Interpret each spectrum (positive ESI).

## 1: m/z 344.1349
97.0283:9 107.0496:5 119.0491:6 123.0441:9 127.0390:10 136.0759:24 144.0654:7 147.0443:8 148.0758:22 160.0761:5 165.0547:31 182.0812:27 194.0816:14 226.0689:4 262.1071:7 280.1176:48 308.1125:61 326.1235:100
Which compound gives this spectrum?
Likely N-Fructosyl tyrosine, O=C(O)C(Cc1ccc(O)cc1)NCC1(O)OC(CO)C(O)C1O or a close isomer (C15H21NO8, [M+H]+). Likely class: Carboxylic acids and derivatives. Observed at 0.7 min.
Assigned peaks: 326.1235 C15H20NO7+ (H2O lost) | 308.1125 C15H18NO6+ (2 H2O lost) | 280.1176 C14H18NO5+ (CH2O2 + H2O lost) | 262.1071 C14H16NO4+ (CH6O4 lost) | 194.0816 C10H12NO3+ | 182.0812 C9H12NO3+ | 165.0547 C9H9O3+ | 160.0761 C10H10NO+ | 148.0758 C9H10NO+ | 147.0443 C9H7O2+ | 144.0654 C6H10NO3+ | 136.0759 C8H10NO+ | 127.0390 C6H7O3+ | 123.0441 C7H7O2+ | 119.0491 C8H7O+ | 107.0496 C7H7O+ | 97.0283 C5H5O2+
Possible structures for C15H21NO8 [M+H]+ (probability): N-(1-deoxy-fructopyranos-1-yl)-tyrosine betaine, O=C(O)C(Cc1ccc(O)cc1)NCC1(O)OCC(O)C(O)C1O: 18% | N-Fructosyl tyrosine, O=C(O)C(Cc1ccc(O)cc1)NCC1(O)OC(CO)C(O)C1O: 17% | O=C(O)C(Cc1ccc(O)cc1)NCC(=O)C(O)C(O)C(O)CO: 3% | not listed: 62%

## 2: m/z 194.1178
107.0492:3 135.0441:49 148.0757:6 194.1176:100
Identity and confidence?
Tentatively (4-carboxyphenyl)methyl-trimethylazanium, C[N+](C)(C)Cc1ccc(C(=O)O)cc1 or a related isomer (C11H16NO2, [M]+). Observed at 0.8 min.
Assigned peaks: 194.1176 C11H16NO2+ (precursor) | 148.0757 C9H10NO+ (C2H6O lost) | 135.0441 C8H7O2+ (C3H9N lost) | 107.0492 C7H7O+ (C4H9NO lost)
Possible structures for C11H16NO2 [M]+ (probability): (4-carboxyphenyl)methyl-trimethylazanium, C[N+](C)(C)Cc1ccc(C(=O)O)cc1: 33% | (3-carboxyphenyl)methyl-trimethylazanium, C[N+](C)(C)Cc1cccc(C(=O)O)c1: 6% | not listed: 61%

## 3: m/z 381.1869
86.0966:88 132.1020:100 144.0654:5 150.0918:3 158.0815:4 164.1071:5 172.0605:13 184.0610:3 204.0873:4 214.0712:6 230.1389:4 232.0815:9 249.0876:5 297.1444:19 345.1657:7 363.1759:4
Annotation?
Likely formula C15H28N2O9 ([M+H]+, ion C15H29N2O9+). Likely class: Carboxylic acids and derivatives. A better scan would help confirm this. Observed at 0.8 min.
Assigned peaks: 345.1657 C15H25N2O7+ (2 H2O lost) | 297.1444 C14H21N2O5+ (CH8O4 lost) | 249.0876 C12H13N2O4+ | 232.0815 C9H14NO6+ | 172.0605 C7H10NO4+ | 164.1071 C10H14NO+ | 144.0654 C6H10NO3+ | 132.1020 C6H14NO2+ | 86.0966 C5H12N+

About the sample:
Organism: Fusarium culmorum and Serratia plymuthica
MS platform: Q-Exactive
Preparation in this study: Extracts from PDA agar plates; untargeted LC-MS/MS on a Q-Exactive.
Medium: PDA agar
Treatment: co-culture interaction zone
Title: Fusarium - Serratia Interaction
